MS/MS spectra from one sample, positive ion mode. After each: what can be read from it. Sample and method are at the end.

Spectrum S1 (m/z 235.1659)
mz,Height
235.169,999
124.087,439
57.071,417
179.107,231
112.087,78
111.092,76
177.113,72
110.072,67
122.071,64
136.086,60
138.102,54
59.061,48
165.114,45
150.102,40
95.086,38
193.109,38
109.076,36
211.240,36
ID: Low-mass fragments fit 150.102 C8H12N3+, 138.102 C7H12N3+, 124.087 C6H10N3+, 122.071 C6H8N3+, 95.086 C7H11+, 59.061 C2H7N2+, 57.071 C4H9+. RT = 719 s

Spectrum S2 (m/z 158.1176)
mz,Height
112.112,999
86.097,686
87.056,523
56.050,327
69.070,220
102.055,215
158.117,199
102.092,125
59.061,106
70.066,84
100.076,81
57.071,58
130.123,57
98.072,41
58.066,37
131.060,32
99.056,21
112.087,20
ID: C8H16NO2+; most likely C8H15NO2 as [M+H]+. No structure assigned. Estimated probability 0.86. RT = 717 s.
Peaks:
- 56.050 = C3H6N+ (loss of C5H10O2)
- 57.071 = C4H9+ (loss of C4H7NO2)
- 69.070 = C5H9+ (loss of C3H7NO2)
- 70.066 = C4H8N+ (loss of C4H8O2)
- 86.097 = C5H12N+ (loss of C3H4O2)
- 100.076 = C5H10NO+ (loss of C3H6O)
- 102.055 = C4H8NO2+ (loss of C4H8)
- 102.092 = C5H12NO+ (loss of C3H4O)
- 112.112 = C7H14N+ (loss of CH2O2)
- 130.123 = C7H16NO+ (loss of CO)
- 158.117 = precursor
Candidates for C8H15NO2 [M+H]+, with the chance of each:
- 2-(ethenylamino)-4-methylpentanoic acid, C=CNC(CC(C)C)C(=O)O 0.13
- 2-methyl-4-(2-methylpropyl)-1,3-oxazolidin-5-one, CC(C)CC1NC(C)OC1=O 0.04
- not listed 0.83

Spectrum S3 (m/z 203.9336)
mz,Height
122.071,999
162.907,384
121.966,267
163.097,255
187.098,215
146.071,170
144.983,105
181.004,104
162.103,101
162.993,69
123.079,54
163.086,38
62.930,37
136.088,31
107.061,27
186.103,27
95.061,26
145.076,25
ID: Reads as inorganic or metal-containing ion. This scan alone may not settle the call. Estimated probability 0.78. RT = 724 s

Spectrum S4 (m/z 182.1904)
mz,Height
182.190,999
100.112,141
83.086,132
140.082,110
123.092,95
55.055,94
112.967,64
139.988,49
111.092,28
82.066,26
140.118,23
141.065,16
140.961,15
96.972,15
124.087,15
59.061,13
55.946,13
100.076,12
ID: Ion formula C12H24N+; adduct and structure open. RT = 725 s

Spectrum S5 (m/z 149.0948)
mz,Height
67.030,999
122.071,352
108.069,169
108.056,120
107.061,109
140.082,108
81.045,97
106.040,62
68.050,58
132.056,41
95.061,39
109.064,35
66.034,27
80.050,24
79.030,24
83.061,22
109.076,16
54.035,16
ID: Low-mass fragments fit 107.061 C6H7N2+, 81.045 C4H5N2+. RT = 717 s

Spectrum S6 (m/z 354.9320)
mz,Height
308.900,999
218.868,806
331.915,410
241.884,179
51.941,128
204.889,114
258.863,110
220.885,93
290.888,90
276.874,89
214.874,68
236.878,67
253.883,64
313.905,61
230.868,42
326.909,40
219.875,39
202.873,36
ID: Reads as inorganic or metal-containing ion. Estimated probability 0.80. RT = 726 s

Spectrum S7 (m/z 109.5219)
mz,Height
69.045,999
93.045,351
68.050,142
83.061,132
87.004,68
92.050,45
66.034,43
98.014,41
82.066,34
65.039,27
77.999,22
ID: Unknown. RT = 724 s

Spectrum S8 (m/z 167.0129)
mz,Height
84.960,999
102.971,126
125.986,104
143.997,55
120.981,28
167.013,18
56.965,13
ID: Likely calcium adduct ion: CaC5H7N2O2+. Estimated probability 0.89. RT = 728 s

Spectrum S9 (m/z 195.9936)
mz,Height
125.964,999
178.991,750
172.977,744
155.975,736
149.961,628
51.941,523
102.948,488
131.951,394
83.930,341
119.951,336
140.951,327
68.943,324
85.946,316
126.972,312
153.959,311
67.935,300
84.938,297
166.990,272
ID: Reads as inorganic or metal-containing ion. Estimated probability 0.80. RT = 727 s

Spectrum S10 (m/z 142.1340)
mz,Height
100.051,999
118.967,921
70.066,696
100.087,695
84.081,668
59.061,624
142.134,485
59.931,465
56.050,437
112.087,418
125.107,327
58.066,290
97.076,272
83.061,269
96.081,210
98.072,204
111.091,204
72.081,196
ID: Ion formula C7H16N3+; adduct and structure open. Estimated probability 0.96. RT = 716 s.
Peaks:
- 56.050 = C3H6N+ (loss of C4H10N2)
- 58.066 = C3H8N+ (loss of C4H8N2)
- 59.061 = C2H7N2+ (loss of C5H9N)
- 70.066 = C4H8N+ (loss of C3H8N2)
- 72.081 = C4H10N+ (loss of C3H6N2)
- 83.061 = C4H7N2+ (loss of C3H9N)
- 84.081 = C5H10N+ (loss of C2H6N2)
- 96.081 = C6H10N+ (loss of CH6N2)
- 97.076 = C5H9N2+ (loss of C2H7N)
- 98.072 = C4H8N3+ (loss of C3H8)
- 100.087 = C4H10N3+ (loss of C3H6)
- 111.091 = C6H11N2+ (loss of CH5N)
- 112.087 = C5H10N3+ (loss of C2H6)
- 125.107 = C7H13N2+ (loss of NH3)
- 142.134 = precursor

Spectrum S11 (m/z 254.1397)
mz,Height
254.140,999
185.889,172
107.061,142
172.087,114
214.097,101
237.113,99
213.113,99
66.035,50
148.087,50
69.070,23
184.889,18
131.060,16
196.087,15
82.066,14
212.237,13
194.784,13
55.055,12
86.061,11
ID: Ion formula probably C14H16N5+. The call may need more than this one scan. Estimated probability 0.56. RT = 726 s.
Peaks:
- 55.055 = C4H7+ (loss of C10H9N5)
- 66.035 = C4H4N+ (loss of C10H12N4)
- 69.070 = C5H9+ (loss of C9H7N5)
- 82.066 = C5H8N+ (loss of C9H8N4)
- 107.061 = C6H7N2+ (loss of C8H9N3)
- 131.060 = C8H7N2+ (loss of C6H9N3)
- 148.087 = C8H10N3+ (loss of C6H6N2)
- 172.087 = C10H10N3+ (loss of C4H6N2)
- 196.087 = C12H10N3+ (loss of C2H6N2)
- 213.113 = C12H13N4+ (loss of C2H3N)
- 237.113 = C14H13N4+ (loss of NH3)
- 254.140 = precursor

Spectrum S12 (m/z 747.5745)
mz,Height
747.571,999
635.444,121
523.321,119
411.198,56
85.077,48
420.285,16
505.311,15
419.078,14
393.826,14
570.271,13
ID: Low-mass fragments fit 85.077 C4H9N2+. Formula candidates: C52H75O3+ (67% of fragment height). RT = 717 s

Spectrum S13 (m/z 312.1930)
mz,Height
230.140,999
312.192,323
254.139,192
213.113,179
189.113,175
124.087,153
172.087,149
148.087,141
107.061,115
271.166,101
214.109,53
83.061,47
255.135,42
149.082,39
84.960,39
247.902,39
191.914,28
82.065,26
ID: Low-mass fragments fit 148.087 C8H10N3+, 124.087 C6H10N3+, 107.061 C6H7N2+. Formula candidates: C16H22N7+ (86% of fragment height). RT = 728 s

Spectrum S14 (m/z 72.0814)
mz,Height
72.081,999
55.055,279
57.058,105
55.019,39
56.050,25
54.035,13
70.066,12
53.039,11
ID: C4H10N+; most likely C4H9N as [M+H]+. No structure assigned. Estimated probability 0.90. RT = 721 s.
Peaks:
- 55.055 = C4H7+ (loss of NH3)
- 56.050 = C3H6N+ (loss of CH4)
- 72.081 = precursor
Candidates, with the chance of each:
- Pyrrolidine, C1CCNC1 as [M+H]+ 0.42
- 1-amino-2-methylpropan-2-ol, CC(C)(O)CN as [M+H-H2O]+ 0.05
- not listed 0.53

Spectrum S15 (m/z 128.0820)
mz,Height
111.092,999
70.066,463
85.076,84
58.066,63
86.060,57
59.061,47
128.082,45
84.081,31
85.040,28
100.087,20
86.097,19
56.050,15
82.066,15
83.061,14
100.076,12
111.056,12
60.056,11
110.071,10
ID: Ion formula probably C5H10N3O+. Much of the strong signal is not assigned to this ion. RT = 718 s

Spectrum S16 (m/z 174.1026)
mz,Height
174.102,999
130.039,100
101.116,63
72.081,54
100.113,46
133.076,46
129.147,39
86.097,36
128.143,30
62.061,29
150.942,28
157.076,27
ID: Ion formula probably C10H12N3+. RT = 726 s

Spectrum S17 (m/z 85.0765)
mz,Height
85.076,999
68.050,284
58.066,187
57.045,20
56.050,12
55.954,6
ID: C4H9N2+; most likely C4H8N2 as [M+H]+. No structure assigned. Estimated probability 0.71. RT = 717 s.
Peaks:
- 56.050 = C3H6N+ (loss of CH3N)
- 57.045 = C2H5N2+ (loss of C2H4)
- 58.066 = C3H8N+ (loss of HCN)
- 68.050 = C4H6N+ (loss of NH3)
- 85.076 = precursor
Candidates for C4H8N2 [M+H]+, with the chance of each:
- 4-aminobutanenitrile, N#CCCCN 0.06
- 2-methylpropane-1,3-diimine, CC(C=N)C=N 0.04
- not listed 0.90

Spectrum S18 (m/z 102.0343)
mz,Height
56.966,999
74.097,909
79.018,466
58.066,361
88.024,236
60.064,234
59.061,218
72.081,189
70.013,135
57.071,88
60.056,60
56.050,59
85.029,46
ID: Not annotated. RT = 727 s

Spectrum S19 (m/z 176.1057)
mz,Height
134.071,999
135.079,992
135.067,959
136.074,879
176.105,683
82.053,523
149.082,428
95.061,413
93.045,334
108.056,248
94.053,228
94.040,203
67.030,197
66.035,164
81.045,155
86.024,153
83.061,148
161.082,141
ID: Low-mass fragments fit 134.071 C7H8N3+, 66.035 C4H4N+. RT = 717 s

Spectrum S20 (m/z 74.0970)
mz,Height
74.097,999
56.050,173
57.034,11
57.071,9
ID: Ion formula probably C4H12N+. RT = 720 s

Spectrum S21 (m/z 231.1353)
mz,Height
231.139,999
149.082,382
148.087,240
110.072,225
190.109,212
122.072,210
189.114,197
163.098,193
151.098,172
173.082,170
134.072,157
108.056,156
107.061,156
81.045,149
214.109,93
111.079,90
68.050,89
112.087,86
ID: Mass differences fit NH3 to 214.109. Formula candidates: C11H15N6+ (100% of fragment height). Assuming C11H15N6+: peaks explained: 214.109 C11H12N5+, 190.109 C9H12N5+, 189.114 C10H13N4+, 173.082 C9H9N4+, 163.098 C8H11N4+, 151.098 C7H11N4+, 149.082 C7H9N4+, 148.087 C8H10N3+, 134.072 C7H8N3+, 122.072 C6H8N3+, 112.087 C5H10N3+, 110.072 C5H8N3+, 108.056 C5H6N3+, 107.061 C6H7N2+, 81.045 C4H5N2+, 68.050 C4H6N+. RT = 714 s

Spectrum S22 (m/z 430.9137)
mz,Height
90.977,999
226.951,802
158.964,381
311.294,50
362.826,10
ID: Reads as inorganic or metal-containing ion. Estimated probability 0.80. RT = 726 s

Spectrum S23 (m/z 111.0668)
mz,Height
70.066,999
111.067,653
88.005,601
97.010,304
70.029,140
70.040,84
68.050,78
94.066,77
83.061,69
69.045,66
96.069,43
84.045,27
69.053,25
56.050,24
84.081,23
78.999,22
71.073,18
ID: Ion formula probably C4H7N4+. Possibly formed in the source. RT = 722 s

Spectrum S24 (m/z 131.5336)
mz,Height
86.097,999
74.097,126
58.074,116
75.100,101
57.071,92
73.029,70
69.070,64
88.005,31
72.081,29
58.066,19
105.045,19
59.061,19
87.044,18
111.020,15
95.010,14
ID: Unassigned. RT = 722 s

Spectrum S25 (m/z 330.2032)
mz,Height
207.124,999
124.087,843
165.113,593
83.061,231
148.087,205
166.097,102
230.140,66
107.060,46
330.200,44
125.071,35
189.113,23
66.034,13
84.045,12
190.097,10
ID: Formula candidates: C15H28N3O5+ (98% of fragment height). The first would be C15H27N3O5 as [M+H]+. Assuming C15H28N3O5+: peaks explained: 230.140 C11H20NO4+, 207.124 C9H19O5+, 166.097 C8H12N3O+, 165.113 C7H17O4+, 148.087 C8H10N3+, 124.087 C6H10N3+, 107.060 C6H7N2+, 83.061 C4H7N2+. RT = 725 s

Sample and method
Acquired on: Q Exactive Plus
Setting: city: Thomaston
Extract: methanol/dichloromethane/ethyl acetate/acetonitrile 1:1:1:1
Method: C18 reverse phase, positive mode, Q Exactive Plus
State: GA
Material: backyard soil
Dataset: Universtiy of Oklahoma USA soils 2019
